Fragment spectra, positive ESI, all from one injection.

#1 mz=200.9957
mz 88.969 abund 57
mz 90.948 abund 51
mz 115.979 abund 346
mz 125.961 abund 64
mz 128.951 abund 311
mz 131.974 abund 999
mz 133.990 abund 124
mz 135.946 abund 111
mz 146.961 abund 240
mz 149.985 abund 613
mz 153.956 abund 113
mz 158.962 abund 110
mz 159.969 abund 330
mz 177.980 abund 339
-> Reads as inorganic or metal-containing ion. RT = 287 s

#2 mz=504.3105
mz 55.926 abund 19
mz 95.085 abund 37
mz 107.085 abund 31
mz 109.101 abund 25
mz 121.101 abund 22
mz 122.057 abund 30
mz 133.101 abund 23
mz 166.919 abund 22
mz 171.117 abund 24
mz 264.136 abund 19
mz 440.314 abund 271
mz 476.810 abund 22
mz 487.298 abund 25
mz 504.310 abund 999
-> Likely formula C27H47NO4S ([M+Na]+, ion C27H47NNaO4S+). Likely class: Steroids and steroid derivatives. Another ion of the same compound would help confirm this. RT = 299 s.
Assigned peaks: 95.085 = C7H11+; 107.085 = C8H11+; 109.101 = C8H13+; 121.101 = C9H13+; 122.057 = C5H9NNaO+; 133.101 = C10H13+; 171.117 = C13H15+; 440.314 = C26H43NNaO3+; 504.310 = C27H47NNaO4S+ (precursor)

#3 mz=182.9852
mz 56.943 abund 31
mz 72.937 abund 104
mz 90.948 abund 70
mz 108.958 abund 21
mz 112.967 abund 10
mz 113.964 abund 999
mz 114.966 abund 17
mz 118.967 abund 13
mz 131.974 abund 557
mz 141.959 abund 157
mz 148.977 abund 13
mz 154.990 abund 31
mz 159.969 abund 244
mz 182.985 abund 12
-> Reads as inorganic or metal-containing ion. RT = 298 s

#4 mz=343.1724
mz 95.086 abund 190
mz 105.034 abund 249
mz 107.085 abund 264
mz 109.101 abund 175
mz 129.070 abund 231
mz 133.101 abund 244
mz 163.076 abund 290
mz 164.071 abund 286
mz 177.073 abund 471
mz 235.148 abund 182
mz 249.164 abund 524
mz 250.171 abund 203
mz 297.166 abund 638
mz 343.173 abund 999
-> Best ion formula, uncertain: C21H27O2S+. RT = 291 s.
Assigned peaks: 95.086 = C7H11+; 105.034 = C7H5O+; 107.085 = C8H11+; 109.101 = C8H13+; 129.070 = C10H9+; 133.101 = C10H13+; 163.076 = C10H11O2+; 177.073 = C11H13S+; 235.148 = C18H19+; 249.164 = C19H21+; 250.171 = C19H22+•; 297.166 = C20H25S+; 343.173 = C21H27O2S+ (precursor)

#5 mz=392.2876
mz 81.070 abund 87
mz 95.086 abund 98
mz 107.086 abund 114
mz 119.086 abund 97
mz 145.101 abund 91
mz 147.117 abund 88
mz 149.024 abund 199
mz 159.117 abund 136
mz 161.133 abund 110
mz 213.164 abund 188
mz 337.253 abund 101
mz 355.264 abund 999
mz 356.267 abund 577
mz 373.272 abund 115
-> Composition C24H39O4+; not identified further. Likely class: Steroids and steroid derivatives. The selected precursor is its M+1 isotope peak. RT = 295 s

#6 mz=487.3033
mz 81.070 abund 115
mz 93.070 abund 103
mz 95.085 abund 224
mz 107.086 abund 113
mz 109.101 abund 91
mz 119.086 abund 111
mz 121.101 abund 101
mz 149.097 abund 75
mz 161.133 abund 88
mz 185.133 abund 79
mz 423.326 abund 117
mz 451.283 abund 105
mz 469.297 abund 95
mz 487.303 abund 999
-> Best ion formula, uncertain: C27H44NaO6+. Likely class: Steroids and steroid derivatives. RT = 292 s.
Assigned peaks: 81.070 = C6H9+; 93.070 = C7H9+; 95.085 = C7H11+; 107.086 = C8H11+; 109.101 = C8H13+; 119.086 = C9H11+; 121.101 = C9H13+; 149.097 = C10H13O+; 161.133 = C12H17+; 185.133 = C14H17+; 487.303 = C27H44NaO6+ (precursor)
Candidates for C27H44O6 [M+Na]+, with the chance of each: Ecdysone, CC(C(O)CCC(C)(C)O)C1CCC2(O)C3=CC(=O)C4CC(O)C(O)CC4(C)C3CCC12C, p=0.25; Ponasterone A, CC(C)CCC(O)C(C)(O)C1CCC2(O)C3=CC(=O)C4CC(O)C(O)CC4(C)C3CCC12C, p=0.05; something else, p=0.70

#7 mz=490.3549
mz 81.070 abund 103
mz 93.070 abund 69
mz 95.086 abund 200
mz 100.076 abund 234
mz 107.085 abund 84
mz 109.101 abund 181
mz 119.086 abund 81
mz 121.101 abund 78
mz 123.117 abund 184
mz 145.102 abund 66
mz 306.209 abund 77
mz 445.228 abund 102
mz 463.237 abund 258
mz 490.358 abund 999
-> By mass alone: 145.102 C11H13+, 123.117 C9H15+, 121.101 C9H13+, 119.086 C9H11+, 109.101 C8H13+, 107.085 C8H11+, 100.076 C5H10NO+, 95.086 C7H11+, 93.070 C7H9+, 81.070 C6H9+. RT = 294 s

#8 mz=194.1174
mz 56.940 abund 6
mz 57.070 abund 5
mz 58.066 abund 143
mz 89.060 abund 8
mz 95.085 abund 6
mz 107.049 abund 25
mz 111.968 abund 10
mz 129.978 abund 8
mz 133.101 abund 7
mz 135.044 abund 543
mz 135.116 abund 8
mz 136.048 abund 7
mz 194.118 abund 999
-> Tentatively (4-carboxyphenyl)methyl-trimethylazanium, C[N+](C)(C)Cc1ccc(C(=O)O)cc1 (C11H16NO2, [M]+). RT = 285 s.
Assigned peaks: 58.066 = C3H8N+; 107.049 = C7H7O+; 135.044 = C8H7O2+; 194.118 = C11H16NO2+ (precursor)
Candidates for C11H16NO2 [M]+, with the chance of each: (4-carboxyphenyl)methyl-trimethylazanium, C[N+](C)(C)Cc1ccc(C(=O)O)cc1, p=0.58; (3-carboxyphenyl)methyl-trimethylazanium, C[N+](C)(C)Cc1cccc(C(=O)O)c1, p=0.06; something else, p=0.36

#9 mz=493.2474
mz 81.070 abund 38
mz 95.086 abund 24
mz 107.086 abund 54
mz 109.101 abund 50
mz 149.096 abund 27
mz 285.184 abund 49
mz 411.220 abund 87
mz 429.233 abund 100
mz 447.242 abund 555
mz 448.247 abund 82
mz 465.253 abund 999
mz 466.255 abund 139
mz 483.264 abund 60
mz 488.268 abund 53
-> Mass differences fit CO to 465.253, CH2O2 to 447.242. By mass alone: 107.086 C8H11+. Ranked ion formulas (unconfirmed): C32H33N2O3+ (74% of fragment height). RT = 296 s

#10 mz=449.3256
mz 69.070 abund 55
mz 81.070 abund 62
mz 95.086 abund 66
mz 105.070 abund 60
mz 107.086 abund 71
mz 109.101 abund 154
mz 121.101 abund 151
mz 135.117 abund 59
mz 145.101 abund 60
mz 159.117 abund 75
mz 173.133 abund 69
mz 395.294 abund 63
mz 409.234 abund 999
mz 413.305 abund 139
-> Composition C27H45O5+; not identified further. This scan alone may not settle the call. Some main peaks are unassigned, so the spectrum may be mixed. RT = 289 s

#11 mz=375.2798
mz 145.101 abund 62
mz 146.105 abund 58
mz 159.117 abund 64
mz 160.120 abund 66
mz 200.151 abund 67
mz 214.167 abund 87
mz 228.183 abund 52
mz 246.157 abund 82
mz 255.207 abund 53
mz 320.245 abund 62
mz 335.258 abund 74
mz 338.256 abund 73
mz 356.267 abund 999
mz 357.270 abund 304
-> By mass alone: 159.117 C12H15+, 145.101 C11H13+. RT = 296 s

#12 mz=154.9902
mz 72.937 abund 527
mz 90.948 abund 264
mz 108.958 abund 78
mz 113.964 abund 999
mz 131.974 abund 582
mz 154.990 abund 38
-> Reads as inorganic or metal-containing ion. RT = 294 s

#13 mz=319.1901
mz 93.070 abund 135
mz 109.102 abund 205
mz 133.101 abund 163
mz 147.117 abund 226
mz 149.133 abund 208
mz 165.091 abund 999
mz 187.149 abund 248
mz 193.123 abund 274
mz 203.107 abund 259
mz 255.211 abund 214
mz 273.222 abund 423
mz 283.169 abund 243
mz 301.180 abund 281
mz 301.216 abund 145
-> Composition C19H27O4+; not identified further. This scan alone may not settle the call. RT = 295 s.
Assigned peaks: 93.070 = C7H9+; 109.102 = C8H13+; 133.101 = C10H13+; 147.117 = C11H15+; 149.133 = C11H17+; 165.091 = C10H13O2+; 187.149 = C14H19+; 193.123 = C12H17O2+; 203.107 = C13H15O2+; 283.169 = C19H23O2+; 301.180 = C19H25O3+

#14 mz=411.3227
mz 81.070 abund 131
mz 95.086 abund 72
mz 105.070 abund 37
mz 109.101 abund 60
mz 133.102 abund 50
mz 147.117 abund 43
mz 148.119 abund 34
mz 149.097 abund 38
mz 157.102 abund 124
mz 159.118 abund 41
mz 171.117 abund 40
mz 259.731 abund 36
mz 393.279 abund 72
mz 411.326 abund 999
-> By mass alone: 171.117 C13H15+, 157.102 C12H13+, 147.117 C11H15+, 133.102 C10H13+, 109.101 C8H13+, 105.070 C8H9+, 95.086 C7H11+, 81.070 C6H9+. Ranked ion formulas (unconfirmed): C23H43N2O4+ (60% of fragment height). RT = 285 s

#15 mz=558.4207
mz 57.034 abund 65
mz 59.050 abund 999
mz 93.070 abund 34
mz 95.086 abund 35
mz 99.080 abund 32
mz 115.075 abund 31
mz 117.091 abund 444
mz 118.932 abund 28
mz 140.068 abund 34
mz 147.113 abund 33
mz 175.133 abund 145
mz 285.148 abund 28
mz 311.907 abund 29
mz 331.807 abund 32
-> Likely PPG (9), CC(O)COC(C)COC(C)COC(C)COC(C)COC(C)COC(C)COC(C)COC(C)CO (C27H56O10, [M+NH4]+). Likely class: Organooxygen compounds. RT = 292 s.
Assigned peaks: 57.034 = C3H5O+; 59.050 = C3H7O+; 117.091 = C6H13O2+; 175.133 = C9H19O3+
Candidates for C27H56O10 [M+NH4]+, with the chance of each: PPG (9), CC(O)COC(C)COC(C)COC(C)COC(C)COC(C)COC(C)COC(C)COC(C)CO, p=0.73; something else, p=0.27

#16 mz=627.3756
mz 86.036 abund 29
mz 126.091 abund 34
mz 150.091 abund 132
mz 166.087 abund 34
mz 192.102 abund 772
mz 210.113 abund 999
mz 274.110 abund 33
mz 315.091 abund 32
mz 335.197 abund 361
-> Ranked ion formulas (unconfirmed): C34H51N4O7+ (100% of fragment height). RT = 289 s

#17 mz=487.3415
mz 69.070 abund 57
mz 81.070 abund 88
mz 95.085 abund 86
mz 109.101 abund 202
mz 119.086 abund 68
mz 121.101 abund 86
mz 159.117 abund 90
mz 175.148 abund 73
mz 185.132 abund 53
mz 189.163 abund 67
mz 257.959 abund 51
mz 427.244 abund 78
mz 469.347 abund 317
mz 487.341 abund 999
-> Best ion formula, uncertain: C30H47O5+. RT = 288 s.
Assigned peaks: 69.070 = C5H9+; 81.070 = C6H9+; 95.085 = C7H11+; 109.101 = C8H13+; 119.086 = C9H11+; 121.101 = C9H13+; 159.117 = C12H15+; 175.148 = C13H19+; 185.132 = C14H17+; 189.163 = C14H21+; 487.341 = C30H47O5+ (precursor)

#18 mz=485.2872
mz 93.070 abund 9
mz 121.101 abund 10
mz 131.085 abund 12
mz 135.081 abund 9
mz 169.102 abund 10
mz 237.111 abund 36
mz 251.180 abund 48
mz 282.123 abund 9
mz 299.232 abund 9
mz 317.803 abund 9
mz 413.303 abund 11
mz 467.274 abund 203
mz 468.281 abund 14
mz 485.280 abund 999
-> By mass alone: 131.085 C10H11+, 121.101 C9H13+. Ranked ion formulas (unconfirmed): C24H41N2O8+ (54% of fragment height). RT = 296 s

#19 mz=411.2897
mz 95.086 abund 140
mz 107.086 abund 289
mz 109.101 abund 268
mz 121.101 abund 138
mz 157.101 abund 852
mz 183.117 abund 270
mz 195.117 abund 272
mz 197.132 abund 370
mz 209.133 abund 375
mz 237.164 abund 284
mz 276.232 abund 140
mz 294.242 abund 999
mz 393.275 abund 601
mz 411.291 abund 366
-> Composition C27H39O3+; not identified further. Likely class: Steroids and steroid derivatives. RT = 288 s.
Assigned peaks: 95.086 = C7H11+; 107.086 = C8H11+; 109.101 = C8H13+; 121.101 = C9H13+; 157.101 = C12H13+; 183.117 = C14H15+; 195.117 = C15H15+; 197.132 = C15H17+; 209.133 = C16H17+; 237.164 = C18H21+; 411.291 = C27H39O3+ (precursor)

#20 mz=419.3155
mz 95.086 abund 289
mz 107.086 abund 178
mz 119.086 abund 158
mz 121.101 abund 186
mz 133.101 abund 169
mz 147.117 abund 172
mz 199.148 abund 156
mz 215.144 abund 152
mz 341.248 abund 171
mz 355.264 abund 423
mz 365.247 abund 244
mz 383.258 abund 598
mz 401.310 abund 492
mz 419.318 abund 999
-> Best ion formula, uncertain: C26H43O4+. RT = 284 s.
Assigned peaks: 95.086 = C7H11+; 107.086 = C8H11+; 119.086 = C9H11+; 121.101 = C9H13+; 133.101 = C10H13+; 147.117 = C11H15+; 199.148 = C15H19+; 341.248 = C23H33O2+; 355.264 = C24H35O2+; 419.318 = C26H43O4+ (precursor)
Candidates for C26H42O4 [M+H]+, with the chance of each: CCC1C(=O)C2C3CCC(C(C)CCC(=O)O)C3(C)CCC2C2(C)CCC(O)CC12, p=0.06; CCOC(=O)CCC(C)C1CCC2C3CC(=O)C4CC(O)CCC4(C)C3CCC12C (in silico), p=0.05; Maxacalcitol, C=C1C(=CC=C2CCCC3(C)C2CCC3C(C)OCCC(C)(C)O)CC(O)CC1O, p=0.03; something else, p=0.86

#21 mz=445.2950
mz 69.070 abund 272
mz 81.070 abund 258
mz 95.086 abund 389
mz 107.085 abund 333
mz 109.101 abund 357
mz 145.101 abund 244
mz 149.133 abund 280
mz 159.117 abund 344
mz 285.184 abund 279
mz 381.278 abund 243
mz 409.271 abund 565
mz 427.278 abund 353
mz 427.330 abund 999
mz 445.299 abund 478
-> Composition C27H41O5+; not identified further. RT = 286 s.
Assigned peaks: 69.070 = C5H9+; 81.070 = C6H9+; 95.086 = C7H11+; 107.085 = C8H11+; 109.101 = C8H13+; 145.101 = C11H13+; 149.133 = C11H17+; 159.117 = C12H15+; 285.184 = C19H25O2+; 381.278 = C26H37O2+; 445.299 = C27H41O5+ (precursor)

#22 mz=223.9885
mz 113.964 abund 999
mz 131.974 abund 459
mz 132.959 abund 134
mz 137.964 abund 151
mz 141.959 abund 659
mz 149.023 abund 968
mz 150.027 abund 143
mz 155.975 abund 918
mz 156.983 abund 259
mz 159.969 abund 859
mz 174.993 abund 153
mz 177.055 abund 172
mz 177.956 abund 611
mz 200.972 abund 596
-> Reads as inorganic or metal-containing ion. RT = 293 s

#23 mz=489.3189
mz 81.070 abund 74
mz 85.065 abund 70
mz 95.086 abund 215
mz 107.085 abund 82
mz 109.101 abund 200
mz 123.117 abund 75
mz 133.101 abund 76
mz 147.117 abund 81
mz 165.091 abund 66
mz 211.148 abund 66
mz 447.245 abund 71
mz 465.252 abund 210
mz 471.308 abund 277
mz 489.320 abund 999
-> Likely formula C27H46O6 ([M+Na]+, ion C27H46NaO6+). Likely class: Steroids and steroid derivatives. This scan alone may not settle the call. RT = 285 s.
Assigned peaks: 81.070 = C6H9+; 85.065 = C5H9O+; 95.086 = C7H11+; 107.085 = C8H11+; 109.101 = C8H13+; 123.117 = C9H15+; 133.101 = C10H13+; 147.117 = C11H15+; 165.091 = C10H13O2+; 211.148 = C16H19+; 471.308 = C27H44NaO5+; 489.320 = C27H46NaO6+ (precursor)

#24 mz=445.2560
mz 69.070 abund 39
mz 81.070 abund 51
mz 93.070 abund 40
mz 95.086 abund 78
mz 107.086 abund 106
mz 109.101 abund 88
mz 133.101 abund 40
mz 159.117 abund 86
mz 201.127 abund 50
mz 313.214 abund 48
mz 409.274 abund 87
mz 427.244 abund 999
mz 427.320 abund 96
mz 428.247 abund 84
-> Likely formula C24H38O6 ([M+Na]+, ion C24H38NaO6+). RT = 290 s

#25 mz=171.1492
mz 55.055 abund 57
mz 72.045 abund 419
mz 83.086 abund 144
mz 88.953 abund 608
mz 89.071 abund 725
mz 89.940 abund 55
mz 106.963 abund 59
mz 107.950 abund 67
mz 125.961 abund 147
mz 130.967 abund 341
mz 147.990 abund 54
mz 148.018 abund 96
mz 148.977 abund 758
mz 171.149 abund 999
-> Likely formula C9H18N2O ([M+H]+, ion C9H19N2O+). RT = 287 s

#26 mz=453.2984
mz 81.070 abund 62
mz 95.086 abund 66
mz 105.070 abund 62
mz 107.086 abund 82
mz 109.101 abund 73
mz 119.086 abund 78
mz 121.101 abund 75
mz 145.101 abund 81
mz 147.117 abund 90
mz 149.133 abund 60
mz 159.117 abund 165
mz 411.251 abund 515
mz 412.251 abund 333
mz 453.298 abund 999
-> Likely formula C27H42O4 ([M+Na]+, ion C27H42NaO4+). RT = 293 s.
Assigned peaks: 81.070 = C6H9+; 95.086 = C7H11+; 105.070 = C8H9+; 107.086 = C8H11+; 109.101 = C8H13+; 119.086 = C9H11+; 121.101 = C9H13+; 145.101 = C11H13+; 147.117 = C11H15+; 149.133 = C11H17+; 159.117 = C12H15+; 411.251 = C24H36NaO4+; 453.298 = C27H42NaO4+ (precursor)
Candidates for C27H42O4 [M+Na]+, with the chance of each: CC(C)OC(=O)CCC(C)C1CCC2C3C(=O)CC4CC(=O)CCC4(C)C3CCC12C, p=0.07; dihydroxy-24-oxocalciol, C=C1C(=CC=C2CCCC3(C)C2CCC3C(C)CCC(=O)C(C)(C)O)CC(O)CC1O, p=0.06; 23S,25-dihydroxy-24-oxocholecalciferol, C=C1CCC(O)CC1=CC=C1CCCC2(C)C1CCC2C(C)CC(O)C(=O)C(C)(C)O, p=0.04; something else, p=0.83

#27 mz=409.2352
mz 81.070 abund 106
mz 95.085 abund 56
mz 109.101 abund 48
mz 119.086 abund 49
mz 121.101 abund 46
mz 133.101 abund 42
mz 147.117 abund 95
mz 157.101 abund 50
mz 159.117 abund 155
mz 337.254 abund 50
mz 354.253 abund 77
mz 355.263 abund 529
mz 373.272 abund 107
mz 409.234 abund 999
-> Best ion formula, uncertain: C24H34NaO4+. RT = 291 s

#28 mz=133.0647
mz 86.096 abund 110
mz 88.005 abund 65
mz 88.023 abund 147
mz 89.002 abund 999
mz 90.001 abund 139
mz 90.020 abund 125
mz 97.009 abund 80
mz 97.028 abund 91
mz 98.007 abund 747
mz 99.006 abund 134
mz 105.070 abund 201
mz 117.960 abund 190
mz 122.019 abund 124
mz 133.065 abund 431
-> Mass differences fit CO to 105.070. By mass alone: 105.070 C8H9+, 86.096 C5H12N+. RT = 291 s

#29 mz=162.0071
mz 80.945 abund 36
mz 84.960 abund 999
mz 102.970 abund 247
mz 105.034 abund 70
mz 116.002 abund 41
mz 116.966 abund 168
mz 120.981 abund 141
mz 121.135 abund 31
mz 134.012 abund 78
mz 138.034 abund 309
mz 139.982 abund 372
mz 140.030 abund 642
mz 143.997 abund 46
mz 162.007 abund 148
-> Reads as inorganic or metal-containing ion. RT = 287 s

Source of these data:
Sample origin: Rattus norvegicus
Acquired on: maXis
Preparation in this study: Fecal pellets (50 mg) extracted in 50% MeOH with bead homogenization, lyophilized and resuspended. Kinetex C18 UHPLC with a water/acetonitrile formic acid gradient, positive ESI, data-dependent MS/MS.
Material: feces
Method: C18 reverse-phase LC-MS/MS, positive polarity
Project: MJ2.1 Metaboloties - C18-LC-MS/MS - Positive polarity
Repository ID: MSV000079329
